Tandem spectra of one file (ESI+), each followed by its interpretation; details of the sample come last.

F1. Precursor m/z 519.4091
239.161(100) = C14H23O3+
519.402(66) = precursor
303.233(24) = C20H31O2+
517.403(16)
157.006(15)
307.148(14)
321.240(12) = C20H33O3+
178.021(11)
226.190(11)
517.315(11)
328.303(11)
267.065(10)
225.039(9)
277.250(9) = C19H33O+
184.066(9)
176.973(8)
304.234(8)
255.094(8)
263.233(7) = C18H31O+
390.098(7)
375.359(7) = C26H47O+
439.144(6)
Which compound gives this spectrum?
Best ion formula, uncertain: C32H55O5+. This scan alone may not settle the call. Observed at 349 s.

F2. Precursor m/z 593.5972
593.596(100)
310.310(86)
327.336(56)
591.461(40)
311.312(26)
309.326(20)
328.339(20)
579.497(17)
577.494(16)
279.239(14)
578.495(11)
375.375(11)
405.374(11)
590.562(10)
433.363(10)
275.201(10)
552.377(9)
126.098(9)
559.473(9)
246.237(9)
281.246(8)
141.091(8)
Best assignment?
Likely formula C38H76N2O2 ([M+H]+, ion C38H77N2O2+). Observed at 354 s.

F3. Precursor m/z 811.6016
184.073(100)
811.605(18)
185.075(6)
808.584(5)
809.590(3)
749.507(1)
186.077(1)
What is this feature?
Likely the lipid PC 38:4 (C46H84NO8P, [M+H]+). What was isolated is the M+1 isotope of that ion. Observed at 362 s.

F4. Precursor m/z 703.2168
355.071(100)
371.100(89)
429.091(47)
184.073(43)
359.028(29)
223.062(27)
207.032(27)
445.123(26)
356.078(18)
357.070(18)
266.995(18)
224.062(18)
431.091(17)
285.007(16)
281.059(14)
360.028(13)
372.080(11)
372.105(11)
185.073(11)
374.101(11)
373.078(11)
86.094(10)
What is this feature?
Reads as siloxane background ion. This scan alone may not settle the call. Observed at 362 s.

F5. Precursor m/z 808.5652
184.073(100) = C5H15NO4P+
185.077(5)
625.522(2)
146.980(2)
806.556(1)
749.510(1)
Which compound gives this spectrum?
Tentatively CCCCCCCCCCCCCCCC(=O)OCC(COP(=O)([O-])OCC[N+](C)(C)C)OC(=O)CCCCCCCC1OOC(CCCCCCCC)O1 or a related isomer (C42H82NO11P, [M+H]+). Observed at 366 s.
Possible structures for C42H82NO11P [M+H]+ (probability): CCCCCCCCCCCCCCCC(=O)OCC(COP(=O)([O-])OCC[N+](C)(C)C)OC(=O)CCCCCCCC1OOC(CCCCCCCC)O1, p=0.68; not listed, p=0.32

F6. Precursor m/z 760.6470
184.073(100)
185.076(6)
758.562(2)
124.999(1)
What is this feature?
Best ion formula, uncertain: C43H88N2O6P+. What was isolated is the M+1 isotope of that ion. Observed at 372 s.

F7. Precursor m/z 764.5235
184.073(100) = C5H15NO4P+
761.589(29)
760.585(19)
185.076(11)
762.592(9)
124.999(2)
186.076(1)
101.070(1)
Which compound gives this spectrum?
The ion is C43H75NO8P+. Class: Glycerophospholipids. This scan alone may not settle the call. Observed at 376 s.

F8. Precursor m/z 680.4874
664.455(100)
663.455(99) = C42H64O4P+ (loss of NH3)
495.263(73) = C30H40O4P+
551.328(72) = C34H48O4P+
607.382(72) = C38H56O4P+ (loss of C4H11N)
608.394(67)
384.144(48)
678.395(32)
497.291(29)
369.350(28) = C27H45+
439.202(28) = C26H32O4P+
345.203(27)
552.324(26) = C33H47NO4P+
553.342(26) = C34H50O4P+
161.135(25)
281.066(24)
505.173(24)
608.335(24)
383.142(22) = C22H24O4P+
619.513(22)
250.179(22)
551.430(22)
Identity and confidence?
Best ion formula, uncertain: C42H67NO4P+. This scan alone may not settle the call. Observed at 376 s.

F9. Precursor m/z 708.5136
663.454(100) = C35H68O9P+ (loss of C2H7N)
607.389(73) = C31H60O9P+
664.459(65)
708.518(52) = precursor
495.267(46) = C23H44O9P+
551.324(38)
608.387(22) = C30H59NO9P+
496.267(17) = C22H43NO9P+
552.338(13)
609.394(12)
705.495(11)
383.135(11)
294.240(10) = C18H32NO2+
665.488(10)
494.260(10)
439.205(9) = C19H36O9P+
608.450(9)
609.363(8)
665.438(8)
542.942(7)
384.149(7)
440.197(7)
What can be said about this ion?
Best ion formula, uncertain: C37H75NO9P+. This scan alone may not settle the call. Observed at 378 s.

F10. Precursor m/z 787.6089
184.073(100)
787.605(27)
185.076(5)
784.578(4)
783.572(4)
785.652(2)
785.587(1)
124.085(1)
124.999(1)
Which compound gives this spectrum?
Best ion formula, uncertain: C44H85NO8P+. What was isolated is the M+1 isotope of that ion. Observed at 381 s.

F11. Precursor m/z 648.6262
264.268(100) = C18H34N+
630.636(61)
645.601(34)
612.609(33) = C42H78NO+ (loss of 2 H2O)
632.632(25)
646.608(24)
631.623(18)
262.254(16) = C18H32N+
265.254(14) = C18H33O+
80.952(12)
403.163(12)
265.282(11)
278.284(11) = C19H36N+
620.400(10)
252.269(10) = C17H34N+
378.368(10) = C25H48NO+
242.899(9)
124.087(8)
266.842(8)
357.229(8)
564.978(8)
582.384(7)
What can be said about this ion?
Best ion formula, uncertain: C42H82NO3+. Observed at 390 s.

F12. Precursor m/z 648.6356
264.267(100) = C18H34N+
632.638(40)
262.255(39)
630.614(32) = C42H80NO2+ (loss of H2O)
645.601(20)
631.619(17)
263.254(10)
229.002(9)
265.281(9)
610.538(9)
634.646(9)
252.266(8) = C17H34N+
633.601(8)
646.584(8)
282.285(7)
264.214(6)
117.959(6)
250.254(6) = C17H32N+
283.283(6)
477.259(6)
615.206(6)
263.190(6)
What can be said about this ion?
Best ion formula, uncertain: C42H82NO3+. This scan alone may not settle the call. Observed at 400 s.

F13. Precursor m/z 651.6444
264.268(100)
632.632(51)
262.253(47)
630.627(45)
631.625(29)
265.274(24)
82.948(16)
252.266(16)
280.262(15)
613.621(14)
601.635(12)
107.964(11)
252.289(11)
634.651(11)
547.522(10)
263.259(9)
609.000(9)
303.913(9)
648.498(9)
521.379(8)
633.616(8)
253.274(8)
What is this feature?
Tentatively the lipid Cer 42:1;O2 (C42H83NO3, [M+H]+). What was isolated is the M+1 isotope of that ion. Observed at 402 s.

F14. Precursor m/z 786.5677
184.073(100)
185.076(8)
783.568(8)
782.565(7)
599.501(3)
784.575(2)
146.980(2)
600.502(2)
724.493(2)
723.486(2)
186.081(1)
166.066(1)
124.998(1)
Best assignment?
Best ion formula, uncertain: C43H81NO9P+. Observed at 413 s.

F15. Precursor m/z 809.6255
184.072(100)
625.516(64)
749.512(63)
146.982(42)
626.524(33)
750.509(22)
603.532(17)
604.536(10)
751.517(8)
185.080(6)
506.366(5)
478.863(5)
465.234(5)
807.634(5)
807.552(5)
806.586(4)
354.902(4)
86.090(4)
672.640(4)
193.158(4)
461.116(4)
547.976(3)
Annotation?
Best ion formula, uncertain: C47H87NO7P+. What was isolated is the M+1 isotope of that ion. Observed at 418 s.

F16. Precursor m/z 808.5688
184.074(100)
625.513(66)
749.513(45)
626.523(35) = C37H73NO4P+
750.520(32) = C39H77NO10P+ (loss of C3H6O)
603.541(21)
146.980(20)
751.511(15) = C39H76O11P+ (loss of C3H7N)
806.569(13)
604.544(12)
86.095(12) = C5H12N+
465.233(7)
149.083(6)
124.985(5)
202.160(5) = C14H20N+
216.923(5)
248.927(5)
265.251(5) = C18H33O+
804.579(5)
477.076(5)
748.521(4)
752.513(4)
What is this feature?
Likely formula C42H82NO11P ([M+H]+, ion C42H83NO11P+). Class: Glycerophospholipids. Observed at 419 s.
Possible structures (probability): CCCCCCCCCCCCCCCC(=O)OCC(COP(=O)([O-])OCC[N+](C)(C)C)OC(=O)CCCCCCCC1OOC(CCCCCCCC)O1 as [M+H]+, p=0.29; CCCCCCCCCCCCCCCC(=O)OCC(COP(=O)(O)OCC[N+](C)(C)C)OC(=O)CCCCCCCC1OOOC1CCCCCCCC as [M]+, p=0.27; not listed, p=0.44

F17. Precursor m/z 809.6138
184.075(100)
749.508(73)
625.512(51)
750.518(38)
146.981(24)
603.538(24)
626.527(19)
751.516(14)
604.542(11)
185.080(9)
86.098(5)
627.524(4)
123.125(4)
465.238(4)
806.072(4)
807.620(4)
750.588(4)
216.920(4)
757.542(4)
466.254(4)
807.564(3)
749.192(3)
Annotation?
Best ion formula, uncertain: C46H86N2O7P+. Observed at 426 s.

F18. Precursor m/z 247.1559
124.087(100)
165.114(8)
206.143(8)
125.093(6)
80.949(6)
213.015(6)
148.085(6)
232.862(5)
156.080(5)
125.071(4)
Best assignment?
Tentative formulas, best first: C13H19N4O+ 0.14. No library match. Observed at 428 s.

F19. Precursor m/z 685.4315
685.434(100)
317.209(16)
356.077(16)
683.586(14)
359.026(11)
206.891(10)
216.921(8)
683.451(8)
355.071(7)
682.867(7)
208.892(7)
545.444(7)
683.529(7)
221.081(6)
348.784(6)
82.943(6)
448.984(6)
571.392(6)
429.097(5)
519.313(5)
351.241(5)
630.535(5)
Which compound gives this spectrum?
Best ion formula, uncertain: C42H63NaO4P+. Another ion of the same compound would help confirm this. Observed at 433 s.

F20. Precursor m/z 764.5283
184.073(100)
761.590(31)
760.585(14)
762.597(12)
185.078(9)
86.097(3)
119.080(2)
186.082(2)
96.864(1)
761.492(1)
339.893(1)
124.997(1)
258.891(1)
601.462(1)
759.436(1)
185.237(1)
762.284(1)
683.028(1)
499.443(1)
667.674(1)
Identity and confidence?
Likely the lipid PE 38:6 (C43H74NO8P, [M+H]+). This scan alone may not settle the call. Observed at 435 s.

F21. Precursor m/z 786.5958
184.073(100) = C5H15NO4P+
786.602(41) = precursor
782.568(9)
185.077(7)
783.566(6)
146.981(4)
784.569(3)
124.999(2)
86.097(2)
577.523(2)
599.496(1)
724.497(1)
166.063(1)
Identity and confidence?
The ion is C44H85NO8P+. Class: Glycerophospholipids. This scan alone may not settle the call. Observed at 439 s.

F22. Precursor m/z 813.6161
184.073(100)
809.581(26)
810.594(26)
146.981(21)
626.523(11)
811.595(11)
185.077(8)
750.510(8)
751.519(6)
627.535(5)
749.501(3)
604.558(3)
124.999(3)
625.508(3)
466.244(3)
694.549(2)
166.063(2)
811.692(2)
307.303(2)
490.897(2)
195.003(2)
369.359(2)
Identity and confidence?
Tentatively the lipid PC 38:3 (C46H86NO8P, [M+H]+). What was isolated is the M+1 isotope of that ion. Observed at 443 s.

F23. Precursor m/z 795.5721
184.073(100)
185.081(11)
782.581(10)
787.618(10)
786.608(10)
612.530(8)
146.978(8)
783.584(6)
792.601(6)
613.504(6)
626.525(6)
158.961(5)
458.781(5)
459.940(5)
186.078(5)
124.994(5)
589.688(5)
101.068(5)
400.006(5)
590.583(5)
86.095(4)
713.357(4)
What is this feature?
Best ion formula, uncertain: C45H81NO8P+. What was isolated is the M+1 isotope of that ion. Observed at 444 s.

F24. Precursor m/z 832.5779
184.073(100)
832.587(60) = precursor
649.521(34)
650.528(19)
146.984(15) = C4H4O4P+
648.561(15)
776.581(13)
216.918(12)
809.568(12)
650.577(12)
443.254(11)
774.511(11) = C44H73NO8P+ (loss of C4H10)
773.547(11) = C46H78O7P+ (loss of C2H5NO)
351.136(10)
651.538(10)
775.522(10) = C45H76O8P+ (loss of C3H7N)
629.551(10) = C41H73O4+
353.054(9) = C19H14O5P+
782.581(9)
774.553(9)
342.727(8)
420.804(8)
Identity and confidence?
Likely formula C48H82NO8P ([M+H]+, ion C48H83NO8P+). Class: Glycerophospholipids. This scan alone may not settle the call. Observed at 447 s.

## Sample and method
Organism or sample type: Homo sapiens
Mass spectrometer: maXis
Study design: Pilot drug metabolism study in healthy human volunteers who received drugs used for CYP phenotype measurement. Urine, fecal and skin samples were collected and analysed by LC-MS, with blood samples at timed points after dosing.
Data set: DrugMetabolism
